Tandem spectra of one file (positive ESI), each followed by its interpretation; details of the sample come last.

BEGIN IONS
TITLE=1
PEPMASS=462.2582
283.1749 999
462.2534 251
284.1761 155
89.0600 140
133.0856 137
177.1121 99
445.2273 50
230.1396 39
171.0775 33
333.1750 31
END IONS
Low-mass fragments fit 89.0600 C4H9O2+. Formula candidates: C20H42NNaO7P+ (74% of fragment height). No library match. tR 140 s.

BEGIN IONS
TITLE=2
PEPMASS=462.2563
283.1748 999 C12H27O7+
462.2581 161 precursor
284.1793 141
133.0864 137
89.0610 109
177.1104 65
189.0894 40
END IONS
Ion C18H40NO12+, likely [M+NH4]+ of C18H36O12; structure open. Class: Organooxygen compounds. A better scan would help confirm this. Estimated probability 0.91. tR 141 s.
Ranked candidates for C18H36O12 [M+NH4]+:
  OCCOCCOCCOCCOCCOCCOC1OC(CO)C(O)C(O)C1O (in silico) 18%
  not listed 82%

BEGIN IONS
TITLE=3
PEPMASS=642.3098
642.3098 999 precursor
217.1195 176 C10H13N6+
270.1099 175 C12H12N7O+
169.1340 165 C9H17N2O+
274.1460 140
155.0867 117
341.1848 113
369.1796 93
470.2685 92
398.1989 92 C12H28N7O8+
573.2179 74
254.1477 66
272.1247 61
189.0882 52 C8H9N6+
END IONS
Ion C27H44N7O11+, likely [M+H]+ of C27H43N7O11; structure open. A better scan would help confirm this. Estimated probability 0.72. tR 142 s.

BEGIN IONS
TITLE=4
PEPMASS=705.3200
705.3229 999 precursor
286.1414 864 C13H16N7O+
189.0863 321 C7H13N2O4+
266.1149 315 C13H12N7+
537.2644 240
287.1411 151
440.2115 141
392.1934 133 C18H26N5O5+
335.1689 94
363.1644 89 C16H27O9+
420.1885 83 C19H26N5O6+
687.3030 81
517.2443 69
270.1450 65
END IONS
Ion C31H45N8O11+, likely [M+H]+ of C31H44N8O11; structure open. Estimated probability 0.77. tR 143 s.

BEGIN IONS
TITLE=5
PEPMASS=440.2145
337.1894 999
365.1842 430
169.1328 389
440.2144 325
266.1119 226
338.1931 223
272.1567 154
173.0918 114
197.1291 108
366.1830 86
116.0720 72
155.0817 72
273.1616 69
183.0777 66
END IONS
Low-mass fragments fit 173.0918 C7H13N2O3+, 155.0817 C7H11N2O2+. No confident formula. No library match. tR 143 s.

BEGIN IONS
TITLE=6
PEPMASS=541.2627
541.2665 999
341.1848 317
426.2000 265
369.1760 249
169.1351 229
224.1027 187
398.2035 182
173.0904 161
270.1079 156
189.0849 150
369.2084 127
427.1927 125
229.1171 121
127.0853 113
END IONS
No confident formula. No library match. tR 144 s.

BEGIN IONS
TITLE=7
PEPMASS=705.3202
705.3180 999 precursor
286.1398 503
537.2722 278
266.1147 230 C13H12N7+
189.0871 162 C7H13N2O4+
270.1451 161
440.2190 126 C24H30N3O5+
420.1870 111
392.1953 93
538.2731 80
335.1721 71
517.2354 66
363.1712 54
287.1486 53 C14H23O6+
END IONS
Ion C31H45N8O11+, likely [M+H]+ of C31H44N8O11; structure open. Estimated probability 0.79. tR 144 s.

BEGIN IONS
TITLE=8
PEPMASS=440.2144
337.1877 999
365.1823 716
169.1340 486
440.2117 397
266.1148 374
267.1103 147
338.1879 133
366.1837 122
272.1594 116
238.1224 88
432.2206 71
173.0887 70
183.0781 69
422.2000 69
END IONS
Losses from the precursor: C2H5NO2 to 365.1823. Low-mass fragments fit 169.1340 C9H17N2O+. No confident formula. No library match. tR 144 s.

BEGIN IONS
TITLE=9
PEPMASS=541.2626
541.2609 999 precursor
169.1337 309 C9H17N2O+
270.1086 301 C11H16N3O5+
369.1753 284 C16H25N4O6+
426.1942 282
173.0918 147 C7H13N2O3+
369.2081 118 C12H29N6O7+
252.1051 105
323.1706 98
197.1301 96
370.1788 95
224.1026 90 C10H14N3O3+
242.1115 90
254.1481 87
END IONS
Ion C23H37N6O9+, likely [M+H]+ of C23H36N6O9; structure open. Class: Polypeptides. A better scan would help confirm this. Estimated probability 0.92. tR 144 s.

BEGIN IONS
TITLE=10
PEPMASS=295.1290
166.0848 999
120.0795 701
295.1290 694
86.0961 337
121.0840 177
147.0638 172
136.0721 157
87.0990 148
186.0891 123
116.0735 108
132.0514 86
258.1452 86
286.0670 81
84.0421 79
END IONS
Composition C14H19N2O5+; not identified further. tR 145 s.

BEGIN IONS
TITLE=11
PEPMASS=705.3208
705.3211 999 precursor
270.1453 790
286.1398 587
537.2684 397
266.1132 343 C12H16N3O4+
189.0877 248
271.1522 199 C10H19N6O3+
420.1865 186
173.0913 185 C7H13N2O3+
379.1631 171 C18H19N8O2+
333.1610 162
436.1800 144
335.1722 142
703.3043 106
END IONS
Ion C31H45N8O11+, likely [M+H]+ of C31H44N8O11; structure open. Estimated probability 0.78. tR 145 s.

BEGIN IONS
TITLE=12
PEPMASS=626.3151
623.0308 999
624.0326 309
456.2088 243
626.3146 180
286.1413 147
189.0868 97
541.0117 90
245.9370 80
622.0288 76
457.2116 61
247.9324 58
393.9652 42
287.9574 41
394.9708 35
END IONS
Best ion formula, uncertain: C27H44N7O10+. Some main peaks are unassigned, so the spectrum may be mixed. tR 145 s.

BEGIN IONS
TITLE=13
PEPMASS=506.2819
327.2020 999 C14H31O8+
506.2793 406 precursor
133.0863 224
89.0600 182 C4H9O2+
328.2048 106
177.1108 56
349.1881 52
189.0901 49 C12H13O2+
488.2238 42
120.0788 38
221.1334 37
END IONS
Ion C20H44NO13+, likely [M+NH4]+ of C20H40O13; structure open. Class: Organooxygen compounds. Estimated probability 0.89. tR 149 s.
Ranked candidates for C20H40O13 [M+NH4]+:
  OCCOCCOCCOCCOCCOCCOCCOC1OC(CO)C(O)C(O)C1O (in silico) 20%
  not listed 80%

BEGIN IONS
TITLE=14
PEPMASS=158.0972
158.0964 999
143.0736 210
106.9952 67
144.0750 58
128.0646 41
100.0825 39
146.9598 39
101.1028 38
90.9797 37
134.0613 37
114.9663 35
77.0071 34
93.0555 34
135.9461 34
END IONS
Composition C11H12N+; not identified further. A better scan would help confirm this. tR 152 s.

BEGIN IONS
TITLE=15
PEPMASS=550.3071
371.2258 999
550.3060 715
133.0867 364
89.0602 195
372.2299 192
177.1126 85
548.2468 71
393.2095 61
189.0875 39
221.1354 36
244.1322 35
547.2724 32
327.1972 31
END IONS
Ion C22H48NO14+, likely [M+NH4]+ of C22H44O14; structure open. tR 153 s.

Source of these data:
Species: Homo sapiens
Acquired on: maXis
Study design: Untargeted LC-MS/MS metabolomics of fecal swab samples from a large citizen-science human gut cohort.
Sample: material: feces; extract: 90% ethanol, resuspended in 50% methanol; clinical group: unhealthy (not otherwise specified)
Study: AmericanGut3K dataset
